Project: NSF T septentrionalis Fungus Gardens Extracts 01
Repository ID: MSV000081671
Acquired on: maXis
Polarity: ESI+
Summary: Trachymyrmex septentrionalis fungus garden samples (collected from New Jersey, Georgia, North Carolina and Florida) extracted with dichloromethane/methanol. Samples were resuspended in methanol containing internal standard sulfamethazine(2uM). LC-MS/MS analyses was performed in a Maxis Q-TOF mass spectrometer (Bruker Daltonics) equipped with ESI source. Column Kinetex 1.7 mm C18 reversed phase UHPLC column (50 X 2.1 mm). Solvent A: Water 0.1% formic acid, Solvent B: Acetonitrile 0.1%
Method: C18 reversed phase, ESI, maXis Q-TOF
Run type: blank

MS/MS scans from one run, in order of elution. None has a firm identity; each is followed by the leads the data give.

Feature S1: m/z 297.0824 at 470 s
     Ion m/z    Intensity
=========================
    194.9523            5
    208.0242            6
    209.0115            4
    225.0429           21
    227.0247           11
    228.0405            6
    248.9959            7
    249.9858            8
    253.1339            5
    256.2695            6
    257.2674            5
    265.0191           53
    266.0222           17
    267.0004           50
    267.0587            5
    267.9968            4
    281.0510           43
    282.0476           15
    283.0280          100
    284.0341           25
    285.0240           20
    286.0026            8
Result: Likely siloxane background ion. This scan alone may not settle the call. (p = 0.93)

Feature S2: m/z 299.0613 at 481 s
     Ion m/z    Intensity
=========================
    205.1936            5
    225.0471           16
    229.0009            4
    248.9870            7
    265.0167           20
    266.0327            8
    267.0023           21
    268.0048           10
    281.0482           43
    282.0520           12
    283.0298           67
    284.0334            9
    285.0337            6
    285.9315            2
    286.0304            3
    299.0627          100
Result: Likely metal adduct ion. This scan alone may not settle the call. (p = 0.73)

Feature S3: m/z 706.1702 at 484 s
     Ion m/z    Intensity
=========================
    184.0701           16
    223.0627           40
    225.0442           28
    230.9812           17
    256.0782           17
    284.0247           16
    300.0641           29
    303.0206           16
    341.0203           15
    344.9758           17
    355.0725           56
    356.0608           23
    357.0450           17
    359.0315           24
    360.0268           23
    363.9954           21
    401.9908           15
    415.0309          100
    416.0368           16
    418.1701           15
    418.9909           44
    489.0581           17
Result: Likely siloxane background ion. This scan alone may not settle the call. (p = 0.93)

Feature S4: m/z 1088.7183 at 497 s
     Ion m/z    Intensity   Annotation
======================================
    198.9725           12   C3H3O10+
    295.1460           10 C16H24O3P+
    299.2572           16  C18H35O3+
    300.2862           12
    375.2243           11
    408.2222           15 C18H34NO9+
    451.3486           12
    552.4991           10
    618.1138           11
    642.0584            9
    666.6365          100 C42H84NO4+
    667.6440           38
    667.7439           10
    668.6534           22 C42H86NO4+
    688.1297           12
    725.8002           11
    745.3610           12 C32H60NO16P+•
    789.1329           10
    819.4046           14
    850.3476           12
    945.0054           10
   1071.0533           11
Result: Best ion formula, uncertain: C54H107NO18P+. (p = 0.58).
Structure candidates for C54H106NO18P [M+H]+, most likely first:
  0.16 MIPC t18:0/24:0, CCCCCCCCCCCCCCCCCCCCCCC(O)C(=O)NC(COP(=O)(O)OC1C(O)C(O)C(O)C(O)C1OC1OC(CO)C(O)C(O)C1O)C(O)C(O)CCCCCCCCCCCCCC
  0.05 MIPC t20:0/22:0, CCCCCCCCCCCCCCCCCCCCC(O)C(=O)NC(COP(=O)(O)OC1C(O)C(O)C(O)C(O)C1OC1OC(CO)C(O)C(O)C1O)C(O)C(O)CCCCCCCCCCCCCCCC
  0.79 none of these

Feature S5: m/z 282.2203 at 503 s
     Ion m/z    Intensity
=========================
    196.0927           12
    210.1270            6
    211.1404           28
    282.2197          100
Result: Best ion formula, uncertain: C20H28N+. This scan alone may not settle the call.

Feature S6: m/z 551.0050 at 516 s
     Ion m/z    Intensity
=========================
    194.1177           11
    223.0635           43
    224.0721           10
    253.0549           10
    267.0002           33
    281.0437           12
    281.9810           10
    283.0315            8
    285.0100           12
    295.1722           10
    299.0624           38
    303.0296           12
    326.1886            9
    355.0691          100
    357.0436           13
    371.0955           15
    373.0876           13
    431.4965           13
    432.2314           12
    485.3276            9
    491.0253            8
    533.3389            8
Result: Likely siloxane background ion. This scan alone may not settle the call. (p = 0.88)

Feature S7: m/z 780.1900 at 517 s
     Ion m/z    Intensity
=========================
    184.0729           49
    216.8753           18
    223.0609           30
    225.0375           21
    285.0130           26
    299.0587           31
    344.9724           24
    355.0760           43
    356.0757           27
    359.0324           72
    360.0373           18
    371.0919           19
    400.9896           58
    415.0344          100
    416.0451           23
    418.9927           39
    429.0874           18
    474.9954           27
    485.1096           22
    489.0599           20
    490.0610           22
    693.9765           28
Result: Likely siloxane background ion. This scan alone may not settle the call. (p = 0.93)

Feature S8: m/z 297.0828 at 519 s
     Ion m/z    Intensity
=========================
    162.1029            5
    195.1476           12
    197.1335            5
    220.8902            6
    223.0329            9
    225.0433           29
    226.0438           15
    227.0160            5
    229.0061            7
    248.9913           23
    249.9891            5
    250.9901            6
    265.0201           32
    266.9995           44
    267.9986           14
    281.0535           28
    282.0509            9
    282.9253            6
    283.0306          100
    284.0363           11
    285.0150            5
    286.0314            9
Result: Likely siloxane background ion. This scan alone may not settle the call. (p = 0.93)

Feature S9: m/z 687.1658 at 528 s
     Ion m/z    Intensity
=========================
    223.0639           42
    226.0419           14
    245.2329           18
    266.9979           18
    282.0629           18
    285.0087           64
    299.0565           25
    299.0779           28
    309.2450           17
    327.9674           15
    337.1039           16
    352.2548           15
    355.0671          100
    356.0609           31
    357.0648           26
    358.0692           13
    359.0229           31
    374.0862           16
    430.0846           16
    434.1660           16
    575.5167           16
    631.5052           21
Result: Candidate ion formulas, none certain: C23H37N4O16P2+, score 0.17. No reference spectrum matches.

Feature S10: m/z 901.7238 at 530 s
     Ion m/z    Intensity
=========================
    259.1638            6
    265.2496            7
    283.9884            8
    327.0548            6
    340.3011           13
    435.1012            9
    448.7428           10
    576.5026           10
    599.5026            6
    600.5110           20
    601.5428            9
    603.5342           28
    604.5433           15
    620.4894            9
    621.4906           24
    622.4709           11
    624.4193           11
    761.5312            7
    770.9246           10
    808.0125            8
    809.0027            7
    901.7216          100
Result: Best ion formula, uncertain: C57H98NaO6+.

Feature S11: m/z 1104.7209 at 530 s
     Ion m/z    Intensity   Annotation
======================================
    218.1178           13 C13H16NO2+
    231.1679           13
    299.2578           23  C18H35O3+
    404.7455           12
    571.6771           14
    627.0225           14
    638.4693           17
    664.6115           12
    666.6248           11
    667.6424           11
    680.6456           13
    681.6687           26
    681.7151           11  C48H91N+•
    682.6327          100 C42H84NO5+
    683.6435           54 C43H88O3P+
    684.6483           25
    685.6559           12
    792.6895           12
    796.5328           10 C40H79NO12P+
    828.1686           11
    962.0475           11
    988.3595           12
Result: Best ion formula, uncertain: C54H107NO19P+. This scan alone may not settle the call. (p = 0.70).
Structure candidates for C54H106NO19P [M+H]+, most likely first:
  0.13 MIPC-D (C24), CCCCCCCCCCCCCCCCCCCCCC(O)C(O)C(=O)NC(COP(=O)(O)OC1C(O)C(O)C(O)C(O)C1OC1OC(CO)C(O)C(O)C1O)C(O)C(O)CCCCCCCCCCCCCC
  0.87 none of these

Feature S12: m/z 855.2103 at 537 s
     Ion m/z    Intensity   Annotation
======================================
    223.0630           79
    239.0855           29    C19H11+
    299.0560           29
    301.0633           23
    355.0670           27 C15H15O10+
    356.0721           24
    357.0602           22  C18H13O8+
    359.0312          100
    400.9832           38  C10H9O17+
    401.9809           23
    415.0291           36 C19H11O11+
    418.9898           69
    429.0911           20
    474.9995           94 C16H11O17+
    475.0329           24
    475.9971           21
    477.0067           52
    489.0587           80
    490.0534           20 C25H14O11+•
    491.0517           21
    653.1263           27
    795.4973           25
Result: Best ion formula, uncertain: C42H40NaO18+. (p = 0.77)

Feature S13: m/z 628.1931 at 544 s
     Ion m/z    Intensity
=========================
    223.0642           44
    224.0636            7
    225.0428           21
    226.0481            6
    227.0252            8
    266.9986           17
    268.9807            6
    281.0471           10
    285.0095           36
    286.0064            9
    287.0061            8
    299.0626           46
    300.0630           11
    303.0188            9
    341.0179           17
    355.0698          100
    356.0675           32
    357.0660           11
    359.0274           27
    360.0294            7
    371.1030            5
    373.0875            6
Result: Likely siloxane background ion. (p = 0.95)

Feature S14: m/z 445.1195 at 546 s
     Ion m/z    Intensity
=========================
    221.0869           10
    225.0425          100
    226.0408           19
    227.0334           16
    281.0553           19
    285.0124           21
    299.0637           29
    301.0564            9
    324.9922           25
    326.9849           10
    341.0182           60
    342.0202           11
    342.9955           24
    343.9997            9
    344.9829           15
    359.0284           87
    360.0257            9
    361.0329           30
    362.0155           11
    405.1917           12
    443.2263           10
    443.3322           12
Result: Likely siloxane background ion. (p = 0.95)

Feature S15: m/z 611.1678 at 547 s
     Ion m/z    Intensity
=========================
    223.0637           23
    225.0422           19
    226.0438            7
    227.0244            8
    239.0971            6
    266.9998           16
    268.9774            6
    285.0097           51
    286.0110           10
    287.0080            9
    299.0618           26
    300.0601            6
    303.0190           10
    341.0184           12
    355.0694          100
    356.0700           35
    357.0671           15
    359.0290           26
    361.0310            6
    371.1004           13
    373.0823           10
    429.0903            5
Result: Likely siloxane background ion. (p = 0.95)

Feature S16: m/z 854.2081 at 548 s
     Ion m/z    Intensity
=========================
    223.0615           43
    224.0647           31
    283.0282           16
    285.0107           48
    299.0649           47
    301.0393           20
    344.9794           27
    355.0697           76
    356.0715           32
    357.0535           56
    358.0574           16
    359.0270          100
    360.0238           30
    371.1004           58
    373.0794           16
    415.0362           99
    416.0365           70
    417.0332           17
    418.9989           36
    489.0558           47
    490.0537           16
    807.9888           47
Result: Likely siloxane background ion. (p = 0.95)

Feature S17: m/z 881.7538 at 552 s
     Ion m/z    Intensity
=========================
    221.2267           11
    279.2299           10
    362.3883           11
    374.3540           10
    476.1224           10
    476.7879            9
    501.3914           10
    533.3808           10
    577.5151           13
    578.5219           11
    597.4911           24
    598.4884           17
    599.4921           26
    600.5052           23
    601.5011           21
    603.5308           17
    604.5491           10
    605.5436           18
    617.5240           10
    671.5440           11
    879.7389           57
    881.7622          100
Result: Best ion formula, uncertain: C57H99O6+. The selected precursor is its M+2 isotope peak.

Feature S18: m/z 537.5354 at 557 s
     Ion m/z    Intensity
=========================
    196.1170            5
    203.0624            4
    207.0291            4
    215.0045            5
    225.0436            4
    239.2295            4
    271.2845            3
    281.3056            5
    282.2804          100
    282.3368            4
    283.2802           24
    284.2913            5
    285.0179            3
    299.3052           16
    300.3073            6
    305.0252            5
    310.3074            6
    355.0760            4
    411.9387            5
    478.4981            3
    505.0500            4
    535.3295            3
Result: Best ion formula, uncertain: C34H69N2O2+. This scan alone may not settle the call.

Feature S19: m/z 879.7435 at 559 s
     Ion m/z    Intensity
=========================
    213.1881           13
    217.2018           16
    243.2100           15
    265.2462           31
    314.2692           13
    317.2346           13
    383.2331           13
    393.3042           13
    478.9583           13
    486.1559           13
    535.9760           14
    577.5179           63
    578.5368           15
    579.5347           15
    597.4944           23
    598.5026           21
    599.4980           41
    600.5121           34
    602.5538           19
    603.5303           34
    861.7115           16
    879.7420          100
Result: Likely formula C57H98O6 ([M+H]+, ion C57H99O6+).

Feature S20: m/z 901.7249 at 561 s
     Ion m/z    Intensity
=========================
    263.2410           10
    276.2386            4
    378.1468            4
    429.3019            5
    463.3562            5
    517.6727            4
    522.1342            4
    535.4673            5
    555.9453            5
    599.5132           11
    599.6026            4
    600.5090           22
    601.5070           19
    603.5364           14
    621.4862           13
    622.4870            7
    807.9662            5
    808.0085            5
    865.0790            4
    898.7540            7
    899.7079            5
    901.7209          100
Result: Best ion formula, uncertain: C57H98NaO6+.

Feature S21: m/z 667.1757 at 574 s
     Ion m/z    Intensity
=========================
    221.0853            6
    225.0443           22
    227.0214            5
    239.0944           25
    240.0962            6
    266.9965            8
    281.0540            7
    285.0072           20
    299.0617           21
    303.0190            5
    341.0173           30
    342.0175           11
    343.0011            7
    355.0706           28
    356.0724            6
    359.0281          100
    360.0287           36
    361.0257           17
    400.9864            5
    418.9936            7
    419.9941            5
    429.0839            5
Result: Likely siloxane background ion. (p = 0.95)

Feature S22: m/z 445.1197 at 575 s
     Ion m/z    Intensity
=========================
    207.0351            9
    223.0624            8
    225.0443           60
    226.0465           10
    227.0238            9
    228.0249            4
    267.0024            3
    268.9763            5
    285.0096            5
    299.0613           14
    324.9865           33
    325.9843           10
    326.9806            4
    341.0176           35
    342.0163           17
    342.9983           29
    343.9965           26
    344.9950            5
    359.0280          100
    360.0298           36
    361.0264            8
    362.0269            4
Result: Likely siloxane background ion. (p = 0.95)
